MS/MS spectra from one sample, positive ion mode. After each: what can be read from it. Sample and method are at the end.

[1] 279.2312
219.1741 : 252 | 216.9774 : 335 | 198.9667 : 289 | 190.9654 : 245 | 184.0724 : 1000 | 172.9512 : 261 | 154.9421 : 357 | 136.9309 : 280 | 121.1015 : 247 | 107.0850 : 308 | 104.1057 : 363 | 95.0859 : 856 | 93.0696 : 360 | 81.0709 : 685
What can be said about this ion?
By mass alone: 121.1015 C9H13+, 107.0850 C8H11+, 95.0859 C7H11+, 93.0696 C7H9+. Formula: undetermined. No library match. Elutes at 7.2 min.

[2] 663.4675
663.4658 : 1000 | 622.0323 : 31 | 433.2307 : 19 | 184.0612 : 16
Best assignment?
Tentative composition C33H68NaO11+. This ion alone may not settle the call. Elutes at 8.1 min.

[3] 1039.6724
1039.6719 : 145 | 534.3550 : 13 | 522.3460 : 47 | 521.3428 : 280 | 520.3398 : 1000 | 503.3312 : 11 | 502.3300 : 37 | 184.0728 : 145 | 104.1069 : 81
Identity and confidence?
Tentative composition C52H101N2O14P2+. Much of the strong signal is not assigned to this ion. Elutes at 6.8 min.

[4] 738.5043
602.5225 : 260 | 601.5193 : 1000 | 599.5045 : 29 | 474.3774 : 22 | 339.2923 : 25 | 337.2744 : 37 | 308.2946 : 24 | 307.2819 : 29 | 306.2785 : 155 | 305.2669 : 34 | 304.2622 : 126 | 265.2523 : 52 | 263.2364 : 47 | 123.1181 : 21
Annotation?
Likely formula C39H74NO8P ([M+Na]+, ion C39H74NNaO8P+). Elutes at 9.4 min.
Peak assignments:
- 306.2785 = C20H36NO+
- 304.2622 = C20H34NO+
- 265.2523 = C18H33O+
- 263.2364 = C18H31O+

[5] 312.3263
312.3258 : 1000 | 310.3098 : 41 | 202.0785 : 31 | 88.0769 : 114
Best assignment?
Tentative composition C20H42NO+. Elutes at 9.4 min.

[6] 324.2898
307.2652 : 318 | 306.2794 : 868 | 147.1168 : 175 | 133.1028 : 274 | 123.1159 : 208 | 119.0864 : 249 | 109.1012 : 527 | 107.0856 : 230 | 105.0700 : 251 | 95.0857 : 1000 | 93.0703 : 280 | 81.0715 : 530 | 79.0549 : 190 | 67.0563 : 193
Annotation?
Likely formula C20H37NO2 ([M+H]+, ion C20H38NO2+). Elutes at 7.7 min.
Peak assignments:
- 306.2794 = C20H36NO+
- 147.1168 = C11H15+
- 123.1159 = C9H15+
- 109.1012 = C8H13+
- 107.0856 = C8H11+
- 105.0700 = C8H9+
- 95.0857 = C7H11+
- 93.0703 = C7H9+
- 79.0549 = C6H7+

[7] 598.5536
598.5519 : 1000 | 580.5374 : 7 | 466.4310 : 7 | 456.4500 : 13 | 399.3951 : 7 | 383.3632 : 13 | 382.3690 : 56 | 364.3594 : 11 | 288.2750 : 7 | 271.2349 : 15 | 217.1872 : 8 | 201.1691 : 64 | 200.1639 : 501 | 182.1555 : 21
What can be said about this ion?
Tentative composition C35H72N3O4+. Elutes at 8.7 min.
Peak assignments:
- 598.5519 = C35H72N3O4+ (precursor)
- 382.3690 = C24H48NO2+
- 200.1639 = C11H22NO2+

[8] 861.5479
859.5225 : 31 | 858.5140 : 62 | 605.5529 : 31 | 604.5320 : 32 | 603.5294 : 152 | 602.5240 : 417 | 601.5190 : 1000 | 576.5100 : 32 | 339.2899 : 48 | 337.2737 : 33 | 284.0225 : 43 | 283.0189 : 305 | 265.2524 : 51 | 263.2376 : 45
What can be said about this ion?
Likely formula C45H81O13P ([M+H]+, ion C45H82O13P+). Elutes at 9.8 min.
Peak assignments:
- 601.5190 = C39H69O4+
- 339.2899 = C21H39O3+
- 265.2524 = C18H33O+
- 263.2376 = C18H31O+

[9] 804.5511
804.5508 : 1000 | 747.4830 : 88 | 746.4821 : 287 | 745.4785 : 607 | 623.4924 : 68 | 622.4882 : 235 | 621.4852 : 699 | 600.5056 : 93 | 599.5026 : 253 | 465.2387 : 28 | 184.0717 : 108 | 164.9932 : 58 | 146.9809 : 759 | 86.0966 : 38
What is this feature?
Tentatively the lipid PC 36:4 (C44H80NO8P, [M+Na]+). Elutes at 9.1 min.
Peak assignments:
- 804.5508 = C44H80NNaO8P+ (precursor)
- 745.4785 = C41H71NaO8P+
- 184.0717 = C9H12O4+•
- 146.9809 = C2H5NaO4P+
- 86.0966 = C5H12N+

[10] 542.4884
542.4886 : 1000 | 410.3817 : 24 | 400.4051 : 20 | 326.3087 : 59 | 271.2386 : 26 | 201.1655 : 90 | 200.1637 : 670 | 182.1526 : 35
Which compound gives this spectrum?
Tentative composition C31H64N3O4+. Elutes at 7.5 min.
Peak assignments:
- 542.4886 = C31H64N3O4+ (precursor)
- 200.1637 = C11H22NO2+
- 182.1526 = C11H20NO+

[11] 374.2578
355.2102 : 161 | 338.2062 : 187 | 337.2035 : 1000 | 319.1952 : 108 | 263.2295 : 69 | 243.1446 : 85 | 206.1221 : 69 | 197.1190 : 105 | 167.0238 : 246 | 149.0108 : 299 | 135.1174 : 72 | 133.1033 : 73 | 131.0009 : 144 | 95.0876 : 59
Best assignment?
By mass alone: 135.1174 C10H15+. Formula: undetermined. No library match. Elutes at 8.2 min.

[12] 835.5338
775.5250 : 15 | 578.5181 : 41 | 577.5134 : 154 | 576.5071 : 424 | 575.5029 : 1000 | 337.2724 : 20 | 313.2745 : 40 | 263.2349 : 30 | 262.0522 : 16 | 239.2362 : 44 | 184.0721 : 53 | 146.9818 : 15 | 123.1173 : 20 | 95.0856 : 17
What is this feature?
Tentatively the lipid PI 34:2 (C43H79O13P, [M+H]+). Elutes at 9.9 min.
Peak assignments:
- 575.5029 = C37H67O4+
- 313.2745 = C19H37O3+
- 239.2362 = C16H31O+

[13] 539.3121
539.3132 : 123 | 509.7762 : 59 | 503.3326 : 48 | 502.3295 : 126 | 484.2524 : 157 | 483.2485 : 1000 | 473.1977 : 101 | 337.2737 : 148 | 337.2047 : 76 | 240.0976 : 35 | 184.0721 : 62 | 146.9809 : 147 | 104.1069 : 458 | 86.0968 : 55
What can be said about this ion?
Mass differences fit C4H8 to 483.2485. By mass alone: 104.1069 C5H14NO+, 86.0968 C5H12N+. Formula: undetermined. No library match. Elutes at 6.8 min.

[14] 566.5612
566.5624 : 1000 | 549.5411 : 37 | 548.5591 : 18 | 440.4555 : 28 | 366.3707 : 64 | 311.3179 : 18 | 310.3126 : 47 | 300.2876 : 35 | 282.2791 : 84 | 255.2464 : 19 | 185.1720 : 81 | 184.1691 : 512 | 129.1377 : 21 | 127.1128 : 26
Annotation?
Likely formula C35H71N3O2 ([M+H]+, ion C35H72N3O2+). Elutes at 9.8 min.
Chance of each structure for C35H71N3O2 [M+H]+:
- CCCCCCCCCCCCCCCCCCCC(=O)NCCCCNCCCNC(=O)CCCCCCC (in silico) (0.14)
- something else (0.86)
Peak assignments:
- 566.5624 = C35H72N3O2+ (precursor)
- 440.4555 = C27H58N3O+
- 366.3707 = C24H48NO+
- 300.2876 = C18H38NO2+
- 282.2791 = C18H36NO+
- 184.1691 = C11H22NO+
- 129.1377 = C7H17N2+

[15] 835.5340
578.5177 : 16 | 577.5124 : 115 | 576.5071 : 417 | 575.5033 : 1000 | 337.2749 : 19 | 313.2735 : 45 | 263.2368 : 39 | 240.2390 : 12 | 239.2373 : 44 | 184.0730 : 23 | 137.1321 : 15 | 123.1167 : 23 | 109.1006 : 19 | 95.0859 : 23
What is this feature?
Tentatively the lipid PI 34:2 (C43H79O13P, [M+H]+). Elutes at 9.3 min.
Peak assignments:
- 575.5033 = C37H67O4+
- 313.2735 = C19H37O3+
- 239.2373 = C16H31O+

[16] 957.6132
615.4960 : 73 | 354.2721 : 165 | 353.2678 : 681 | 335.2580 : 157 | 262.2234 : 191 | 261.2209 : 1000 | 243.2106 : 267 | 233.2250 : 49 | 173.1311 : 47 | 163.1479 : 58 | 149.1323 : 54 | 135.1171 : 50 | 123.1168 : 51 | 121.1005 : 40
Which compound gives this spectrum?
By mass alone: 163.1479 C12H19+, 149.1323 C11H17+, 123.1168 C9H15+. Formula: undetermined. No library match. Elutes at 9.6 min.

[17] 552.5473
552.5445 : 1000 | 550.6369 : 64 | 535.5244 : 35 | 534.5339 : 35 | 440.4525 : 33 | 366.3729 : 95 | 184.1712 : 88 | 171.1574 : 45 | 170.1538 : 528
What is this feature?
Likely formula C34H69N3O2 ([M+H]+, ion C34H70N3O2+). Elutes at 9.3 min.
Chance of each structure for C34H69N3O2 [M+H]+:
- CCCCCCCCCCCCCCCCCCCC(=O)NCCCCNCCCNC(=O)CCCCCC (in silico) (0.12)
- something else (0.88)
Peak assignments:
- 552.5445 = C34H70N3O2+ (precursor)
- 534.5339 = C34H68N3O+
- 366.3729 = C24H48NO+
- 170.1538 = C10H20NO+

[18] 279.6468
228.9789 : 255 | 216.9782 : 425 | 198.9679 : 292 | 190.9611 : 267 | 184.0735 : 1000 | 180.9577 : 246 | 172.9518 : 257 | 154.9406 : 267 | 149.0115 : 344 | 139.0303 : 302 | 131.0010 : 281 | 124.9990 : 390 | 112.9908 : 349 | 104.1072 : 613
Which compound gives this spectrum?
Formula: undetermined. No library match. Elutes at 6.9 min.

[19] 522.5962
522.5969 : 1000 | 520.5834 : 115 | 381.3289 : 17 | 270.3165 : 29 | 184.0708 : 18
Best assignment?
The ion is C36H76N+. This scan alone may not settle the call. Elutes at 9.9 min.

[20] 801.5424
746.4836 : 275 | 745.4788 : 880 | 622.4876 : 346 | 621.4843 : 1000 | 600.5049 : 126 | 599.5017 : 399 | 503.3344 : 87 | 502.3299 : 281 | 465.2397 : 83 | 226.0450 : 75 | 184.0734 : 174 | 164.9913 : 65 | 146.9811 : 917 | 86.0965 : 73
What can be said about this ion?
Mass differences fit C4H8 to 745.4788. By mass alone: 86.0965 C5H12N+. Formula: undetermined. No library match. Elutes at 8.4 min.

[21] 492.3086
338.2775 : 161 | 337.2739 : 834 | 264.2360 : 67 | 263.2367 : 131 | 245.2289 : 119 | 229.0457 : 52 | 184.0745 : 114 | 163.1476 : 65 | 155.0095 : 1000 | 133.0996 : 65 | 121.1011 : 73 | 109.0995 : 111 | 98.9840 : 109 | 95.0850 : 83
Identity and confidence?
Likely formula C24H46NO7P ([M+H]+, ion C24H47NO7P+). Elutes at 6.9 min.
Chance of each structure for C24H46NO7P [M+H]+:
- CCCCCC=CCC=CCCCCCCCC(=O)OCC(O)COP(=O)(O)OCCNC (in silico) (0.20)
- something else (0.80)
Peak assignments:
- 337.2739 = C21H37O3+
- 263.2367 = C18H31O+
- 229.0457 = C6H14O7P+
- 184.0745 = C12H10NO+
- 163.1476 = C12H19+
- 155.0095 = C3H8O5P+
- 121.1011 = C9H13+
- 98.9840 = H4O4P+
- 95.0850 = C7H11+

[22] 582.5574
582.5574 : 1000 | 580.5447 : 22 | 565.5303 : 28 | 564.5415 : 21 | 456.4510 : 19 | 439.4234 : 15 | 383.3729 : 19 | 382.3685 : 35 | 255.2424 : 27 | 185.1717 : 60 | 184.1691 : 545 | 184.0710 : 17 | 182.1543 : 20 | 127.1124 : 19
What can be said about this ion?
Formula candidates: C35H72N3O3+ 0.67; C40H72NO+ 0.32. If right, neutral C35H71N3O3, [M+H]+. Assuming C35H72N3O3+: fragments: 565.5303 C35H69N2O3+, 382.3685 C24H48NO2+, 255.2424 C15H31N2O+, 184.1691 C11H22NO+. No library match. Elutes at 9.1 min.

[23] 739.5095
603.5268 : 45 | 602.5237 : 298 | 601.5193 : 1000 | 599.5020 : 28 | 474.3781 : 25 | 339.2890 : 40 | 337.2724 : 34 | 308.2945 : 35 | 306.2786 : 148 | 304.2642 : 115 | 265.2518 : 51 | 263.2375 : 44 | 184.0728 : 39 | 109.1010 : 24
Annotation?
Tentatively the lipid PE 34:2 (C39H74NO8P, [M+Na]+). What was isolated is the M+1 isotope of that ion. Elutes at 9.4 min.

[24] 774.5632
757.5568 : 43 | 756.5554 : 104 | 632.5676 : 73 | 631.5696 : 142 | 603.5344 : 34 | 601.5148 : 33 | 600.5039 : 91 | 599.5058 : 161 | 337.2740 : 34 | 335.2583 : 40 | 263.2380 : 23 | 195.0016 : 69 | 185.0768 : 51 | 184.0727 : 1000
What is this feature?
Likely formula C42H80NO9P ([M+H]+, ion C42H81NO9P+). Likely class: Glycerophospholipids. Elutes at 9.6 min.
Peak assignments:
- 756.5554 = C42H79NO8P+
- 335.2583 = C21H35O3+
- 184.0727 = C5H15NO4P+

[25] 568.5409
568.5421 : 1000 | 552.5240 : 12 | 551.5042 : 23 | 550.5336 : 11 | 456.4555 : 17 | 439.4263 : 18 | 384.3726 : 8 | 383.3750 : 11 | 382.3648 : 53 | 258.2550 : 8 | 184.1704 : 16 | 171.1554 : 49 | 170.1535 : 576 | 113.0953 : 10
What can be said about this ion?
Formula candidates: C34H70N3O3+ 0.12. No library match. Elutes at 8.8 min.

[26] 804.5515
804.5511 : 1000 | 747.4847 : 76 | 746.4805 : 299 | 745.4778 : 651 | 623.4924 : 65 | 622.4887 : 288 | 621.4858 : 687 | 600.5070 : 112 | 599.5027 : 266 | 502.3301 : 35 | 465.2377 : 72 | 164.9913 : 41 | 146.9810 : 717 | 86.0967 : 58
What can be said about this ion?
Tentatively the lipid PC 36:4 (C44H80NO8P, [M+Na]+). Elutes at 8.6 min.
Peak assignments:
- 745.4778 = C41H71NaO8P+
- 502.3301 = C26H49NO6P+
- 164.9913 = C2H7NaO5P+
- 146.9810 = C2H5NaO4P+
- 86.0967 = C5H12N+

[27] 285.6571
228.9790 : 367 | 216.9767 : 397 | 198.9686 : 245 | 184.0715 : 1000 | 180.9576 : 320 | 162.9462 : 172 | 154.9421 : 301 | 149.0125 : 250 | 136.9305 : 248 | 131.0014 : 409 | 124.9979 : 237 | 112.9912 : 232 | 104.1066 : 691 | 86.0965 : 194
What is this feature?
Formula: undetermined. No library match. Elutes at 7.0 min.

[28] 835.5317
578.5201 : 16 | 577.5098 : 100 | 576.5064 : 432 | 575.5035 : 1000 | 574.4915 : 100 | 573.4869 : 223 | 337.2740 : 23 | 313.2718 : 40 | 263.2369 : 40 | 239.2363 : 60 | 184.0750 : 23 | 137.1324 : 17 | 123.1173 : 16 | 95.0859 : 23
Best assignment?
Tentatively the lipid PI 34:2 (C43H79O13P, [M+H]+). Elutes at 8.7 min.
Peak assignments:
- 575.5035 = C37H67O4+
- 573.4869 = C37H65O4+
- 313.2718 = C19H37O3+
- 239.2363 = C16H31O+

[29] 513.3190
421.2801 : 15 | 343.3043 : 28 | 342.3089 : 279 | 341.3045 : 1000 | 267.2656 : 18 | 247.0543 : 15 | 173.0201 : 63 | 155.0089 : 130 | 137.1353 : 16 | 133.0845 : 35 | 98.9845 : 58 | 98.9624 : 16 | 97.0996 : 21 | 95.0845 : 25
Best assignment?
Likely the lipid LPG 18:0 (C24H49O9P, [M+H]+). Elutes at 7.8 min.
Peak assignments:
- 341.3045 = C21H41O3+
- 173.0201 = C3H10O6P+
- 98.9845 = H4O4P+

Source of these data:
Source given for the study: food metagenome
Mass spectrometer: maXis
Material: organic rolled oats
Project: GFOP - subsets - Qemistree
